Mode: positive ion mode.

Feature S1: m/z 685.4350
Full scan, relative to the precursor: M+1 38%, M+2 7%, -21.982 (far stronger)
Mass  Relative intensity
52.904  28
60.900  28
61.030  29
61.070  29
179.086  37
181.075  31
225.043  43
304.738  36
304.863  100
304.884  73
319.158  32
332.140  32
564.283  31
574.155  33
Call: The ion is C42H63NaO4P+. This ion alone may not settle the call. Much of the strong signal is not assigned to this ion. Retention 14.1 min. Energy setting: 55.

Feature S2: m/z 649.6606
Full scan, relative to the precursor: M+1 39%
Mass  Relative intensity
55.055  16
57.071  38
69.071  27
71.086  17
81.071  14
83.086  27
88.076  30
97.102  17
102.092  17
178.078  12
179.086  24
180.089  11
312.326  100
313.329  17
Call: By mass alone: 102.092 C5H12NO+, 97.102 C7H13+, 88.076 C4H10NO+, 83.086 C6H11+, 81.071 C6H9+. Retention 14.1 min. Energy setting: 55.

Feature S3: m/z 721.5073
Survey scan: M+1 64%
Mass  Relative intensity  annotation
58.066  17  C3H8N+
59.061  100  C2H7N2+
60.056  12
65.902  4
76.874  3
205.063  5  C8H14O4P+
205.074  8  C7H14N2O3P+
304.863  5
Call: Ion formula probably C44H70N2O4P+. This ion alone may not settle the call. Retention 14.1 min. Energy setting: 55.

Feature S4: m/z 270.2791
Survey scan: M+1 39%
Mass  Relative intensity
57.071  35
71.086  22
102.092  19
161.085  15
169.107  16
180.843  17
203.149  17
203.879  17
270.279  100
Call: The ion is C17H36NO+. Retention 14.1 min. Energy setting: 55.

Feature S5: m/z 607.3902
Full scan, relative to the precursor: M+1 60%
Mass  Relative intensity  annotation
57.071  25  C4H9+
91.055  3
147.117  5  C11H15+
153.070  3
233.036  8  C12H10O3P+
251.047  13  C12H12O4P+
327.078  100  C18H16O4P+
328.082  11
383.141  24  C22H24O4P+
439.204  5
Call: Ion C38H56O4P+, likely [M+H]+ of C38H55O4P; structure open. Retention 14.1 min. Energy setting: 55.
Possible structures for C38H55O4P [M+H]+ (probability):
CC(C)(C)c1ccc(OP(=O)(Oc2ccc(C(C)(C)C)cc2C(C)(C)C)Oc2ccc(C(C)(C)C)cc2C(C)(C)C)cc1 (in silico) 19%
not listed 81%

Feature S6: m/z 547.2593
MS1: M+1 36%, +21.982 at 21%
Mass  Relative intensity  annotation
69.071  4  C5H9+
86.097  11  C5H12N+
178.078  41  C14H10+•
179.086  100  C14H11+
180.089  8
Call: Ion formula probably C35H35N2O4+. Retention 14.1 min. Energy setting: 55.

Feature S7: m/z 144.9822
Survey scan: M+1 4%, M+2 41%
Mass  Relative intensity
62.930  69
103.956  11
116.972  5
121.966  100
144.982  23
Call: Reads as inorganic or metal-containing ion. Retention 14.1 min. Energy setting: 55.

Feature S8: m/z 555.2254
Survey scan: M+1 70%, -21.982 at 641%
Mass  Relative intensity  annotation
57.071  30  C4H9+
61.094  22
65.982  20
81.071  21  C6H9+
91.058  36
178.078  72  C14H10+•
179.086  100  C14H11+
225.043  50
227.023  20
267.000  28
283.264  41
304.880  21
311.295  21
493.872  21
Call: Ion C34H32N2NaO4+, likely [M+Na]+ of C34H32N2O4; structure open. This ion alone may not settle the call. Retention 14.1 min. Energy setting: 55.

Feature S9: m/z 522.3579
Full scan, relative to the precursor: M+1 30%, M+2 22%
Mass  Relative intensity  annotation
55.055  4  C4H7+
57.071  12  C4H9+
67.055  6  C5H7+
69.071  5  C5H9+
71.086  6  C5H11+
81.071  7  C6H9+
85.102  3
95.086  10  C7H11+
109.102  4
178.078  57  C14H10+•
179.086  100  C14H11+
180.089  7
203.261  6
270.279  6  C17H36NO+
Call: Ion formula probably C33H48NO4+. Retention 14.1 min. Energy setting: 55.

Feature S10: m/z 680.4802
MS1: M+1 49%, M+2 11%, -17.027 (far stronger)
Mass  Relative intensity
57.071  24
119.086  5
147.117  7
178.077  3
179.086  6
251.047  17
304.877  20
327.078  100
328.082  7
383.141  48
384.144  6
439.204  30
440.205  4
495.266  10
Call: Ion C42H67NO4P+, likely [M+NH4]+ of C42H63O4P; structure open. Retention 14.1 min. Energy setting: 55.

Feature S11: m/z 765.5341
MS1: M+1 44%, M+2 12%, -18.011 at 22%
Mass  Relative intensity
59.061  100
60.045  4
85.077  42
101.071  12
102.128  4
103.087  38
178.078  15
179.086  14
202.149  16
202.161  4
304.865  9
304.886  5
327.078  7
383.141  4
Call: By mass alone: 103.087 C4H11N2O+, 101.071 C4H9N2O+, 85.077 C4H9N2+. Retention 14.1 min. Energy setting: 55.

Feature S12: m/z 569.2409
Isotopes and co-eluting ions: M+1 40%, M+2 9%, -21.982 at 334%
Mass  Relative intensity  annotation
57.071  77  C4H9+
70.066  69  C4H8N+
71.086  45  C5H11+
81.070  26  C6H9+
88.076  100  C4H10NO+
95.086  25  C7H11+
102.092  78  C5H12NO+
178.078  31  C14H10+•
179.086  50  C14H11+
283.263  81
284.295  55
304.880  29
311.294  69
312.326  53
Call: Ion C35H34N2NaO4+, likely [M+Na]+ of C35H34N2O4; structure open. This ion alone may not settle the call. Retention 14.1 min. Energy setting: 55.

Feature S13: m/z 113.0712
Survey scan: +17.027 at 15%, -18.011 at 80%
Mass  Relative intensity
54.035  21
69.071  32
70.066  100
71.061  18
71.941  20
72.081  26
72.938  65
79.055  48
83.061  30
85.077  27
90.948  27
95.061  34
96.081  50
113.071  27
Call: Ion formula probably C5H9N2O+. Retention 14.1 min. Energy setting: 55.

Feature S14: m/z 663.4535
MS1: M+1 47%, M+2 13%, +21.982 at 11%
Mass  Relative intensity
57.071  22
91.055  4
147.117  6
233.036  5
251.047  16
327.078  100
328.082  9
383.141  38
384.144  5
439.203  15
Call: Ion C42H64O4P+, likely [M+H]+ of C42H63O4P; structure open. Retention 14.1 min. Energy setting: 55.

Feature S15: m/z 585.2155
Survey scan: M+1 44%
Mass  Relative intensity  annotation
55.055  40  C4H7+
57.071  100  C4H9+
67.055  32  C5H7+
69.071  46  C5H9+
81.071  48  C6H9+
83.086  28  C6H11+
89.060  45
93.071  44  C7H9+
109.102  29  C8H13+
178.078  34  C14H10+•
179.086  46  C14H11+
304.878  29
311.295  40
385.328  30
Call: Ion C35H34KN2O4+, likely [M+K]+ of C35H34N2O4; structure open. This ion alone may not settle the call. Retention 14.2 min. Energy setting: 55.

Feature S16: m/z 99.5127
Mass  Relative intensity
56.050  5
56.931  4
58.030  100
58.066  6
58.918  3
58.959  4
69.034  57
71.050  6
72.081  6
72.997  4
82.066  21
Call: Not annotated. The spectrum may be mixed. Retention 14.2 min. Energy setting: 55.

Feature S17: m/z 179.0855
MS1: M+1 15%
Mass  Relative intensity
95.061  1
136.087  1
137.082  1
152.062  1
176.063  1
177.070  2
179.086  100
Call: The ion is C14H11+. Possibly formed in the source. Retention 14.2 min. Energy setting: 55.

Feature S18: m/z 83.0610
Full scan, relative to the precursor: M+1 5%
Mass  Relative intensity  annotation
56.050  100  C3H6N+
83.061  81  precursor
Call: Ion C4H7N2+, likely [M+H]+ of C4H6N2; structure open. Retention 14.2 min. Energy setting: 55.
Possible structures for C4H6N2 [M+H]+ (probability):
Fomepizole, Cc1cn[nH]c1 29%
4-methylimidazole, Cc1cnc[nH]1 8%
1-Methylimidazole, Cn1ccnc1 8%
2-Methylimidazole, Cc1ncc[nH]1 4%
not listed 51%

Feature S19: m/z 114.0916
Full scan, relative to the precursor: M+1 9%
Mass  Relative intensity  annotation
55.055  3  C4H7+
69.071  12  C5H9+
70.066  4  C4H8N+
71.086  2  C5H11+
72.082  8  C4H10N+
72.938  21
73.077  3
79.055  16  C6H7+
86.097  2  C5H12N+
90.948  14
96.081  15  C6H10N+
97.065  3  C6H9O+
97.077  2
114.092  100  precursor
Call: Ion C6H12NO+, likely [M+H]+ of C6H11NO; structure open. Retention 14.2 min. Energy setting: 55.
Possible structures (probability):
Caprolactam, OC1=NCCCCC1 as [M+H]+ 45%
Aminocaproic acid, NCCCCCC(=O)O as [M+H-H2O]+ 4%
not listed 51%

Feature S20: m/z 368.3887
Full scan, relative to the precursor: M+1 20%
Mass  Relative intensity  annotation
55.055  13  C4H7+
57.071  64  C4H9+
69.071  19  C5H9+
71.086  21  C5H11+
74.061  21  C3H8NO+
83.086  10  C6H11+
86.061  10  C4H8NO+
88.076  100  C4H10NO+
102.092  46  C5H12NO+
116.107  18  C6H14NO+
179.086  17
203.049  31
304.872  20
368.389  87  precursor
Call: Tentatively tetracosanamide, CCCCCCCCCCCCCCCCCCCCCCCC(N)=O or a related isomer (C24H49NO, [M+H]+). Class: Fatty Acyls. Retention 14.2 min. Energy setting: 55.
Possible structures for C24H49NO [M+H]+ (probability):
tetracosanamide, CCCCCCCCCCCCCCCCCCCCCCCC(N)=O 38%
not listed 62%

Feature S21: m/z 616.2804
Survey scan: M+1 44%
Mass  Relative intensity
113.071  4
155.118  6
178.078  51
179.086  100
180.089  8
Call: By mass alone: 155.118 C8H15N2O+. Tentative formulas, best first: C30H42N5O7S+, score 0.10. Retention 14.2 min. Energy setting: 55.

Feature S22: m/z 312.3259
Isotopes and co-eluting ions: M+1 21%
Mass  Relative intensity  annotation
55.055  15  C4H7+
57.071  68  C4H9+
69.071  20  C5H9+
71.086  27  C5H11+
74.061  31  C3H8NO+
81.070  7  C6H9+
83.086  15  C6H11+
85.102  8  C6H13+
88.076  98  C4H10NO+
95.086  9  C7H11+
102.092  56  C5H12NO+
116.107  17  C6H14NO+
130.123  9  C7H16NO+
312.326  100  precursor
Call: Tentatively Icosanamide, CCCCCCCCCCCCCCCCCCCC(N)=O or a related isomer (C20H41NO, [M+H]+). Class: Fatty Acyls. Retention 14.2 min. Energy setting: 55.
Possible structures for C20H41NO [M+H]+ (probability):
Icosanamide, CCCCCCCCCCCCCCCCCCCC(N)=O 35%
not listed 65%

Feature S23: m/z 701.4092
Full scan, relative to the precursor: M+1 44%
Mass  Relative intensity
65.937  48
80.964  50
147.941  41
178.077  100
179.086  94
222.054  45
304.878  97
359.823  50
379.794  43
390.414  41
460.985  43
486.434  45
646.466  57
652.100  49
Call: The ion is C42H63KO4P+. This ion alone may not settle the call. Much of the strong signal is not assigned to this ion. Retention 14.2 min. Energy setting: 55.

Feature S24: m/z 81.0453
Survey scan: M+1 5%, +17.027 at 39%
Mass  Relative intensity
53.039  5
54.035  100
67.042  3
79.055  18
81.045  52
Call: Losses from the precursor: HCN to 54.035. Retention 14.2 min. Energy setting: 55.

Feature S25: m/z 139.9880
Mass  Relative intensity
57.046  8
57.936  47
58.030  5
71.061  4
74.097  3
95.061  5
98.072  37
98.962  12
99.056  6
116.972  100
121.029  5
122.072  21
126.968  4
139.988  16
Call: Reads as inorganic or metal-containing ion. This scan alone may not settle the call. The spectrum may be mixed. Retention 14.2 min. Energy setting: 55.

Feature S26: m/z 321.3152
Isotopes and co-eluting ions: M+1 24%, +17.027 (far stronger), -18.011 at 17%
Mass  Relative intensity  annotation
55.055  70  C4H7+
57.071  26  C4H9+
67.055  48  C5H7+
69.071  100  C5H9+
71.086  13  C5H11+
79.055  16  C6H7+
81.071  64  C6H9+
83.086  58  C6H11+
93.070  23  C7H9+
95.086  62  C7H11+
97.102  33  C7H13+
107.086  14  C8H11+
109.102  28  C8H13+
121.101  18  C9H13+
Call: Ion C22H41O+, likely [M+H-H2O]+ of C22H42O2; structure open. Class: Fatty Acyls. Retention 14.2 min. Energy setting: 55.

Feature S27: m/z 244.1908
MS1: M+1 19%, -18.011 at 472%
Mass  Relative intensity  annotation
55.055  78  C4H7+
67.055  37  C5H7+
69.071  39  C5H9+
79.055  53  C6H7+
81.071  100  C6H9+
83.086  52  C6H11+
91.055  26  C7H7+
93.071  70  C7H9+
95.086  57  C7H11+
97.065  40  C6H9O+
97.102  44  C7H13+
107.086  28  C8H11+
121.102  41  C9H13+
133.102  41  C10H13+
Call: Ion C13H26NO3+, likely [M+H]+ of C13H25NO3; structure open. Retention 14.2 min. Energy setting: 55.

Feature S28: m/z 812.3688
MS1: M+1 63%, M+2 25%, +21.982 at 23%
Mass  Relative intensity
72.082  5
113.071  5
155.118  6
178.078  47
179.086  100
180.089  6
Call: By mass alone: 155.118 C8H15N2O+, 72.082 C4H10N+. Retention 14.2 min. Energy setting: 55.

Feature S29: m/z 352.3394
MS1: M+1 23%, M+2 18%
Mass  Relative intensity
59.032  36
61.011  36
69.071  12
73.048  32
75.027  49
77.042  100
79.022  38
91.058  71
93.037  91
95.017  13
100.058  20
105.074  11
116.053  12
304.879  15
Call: No annotation. Retention 14.2 min. Energy setting: 55.

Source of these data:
Sample origin: Bacteroides thetaiotaomicron
Mass spectrometer: Thermo Q-Exactive HF
Preparation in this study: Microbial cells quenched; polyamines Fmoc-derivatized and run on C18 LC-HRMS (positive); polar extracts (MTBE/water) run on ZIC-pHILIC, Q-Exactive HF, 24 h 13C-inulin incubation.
This injection: treatment: 13C-labelled inulin tracer; material: microbial cells; strain: ATCC 29148; time: 24 h; method: Fmoc-derivatization-LC-HRMS
Data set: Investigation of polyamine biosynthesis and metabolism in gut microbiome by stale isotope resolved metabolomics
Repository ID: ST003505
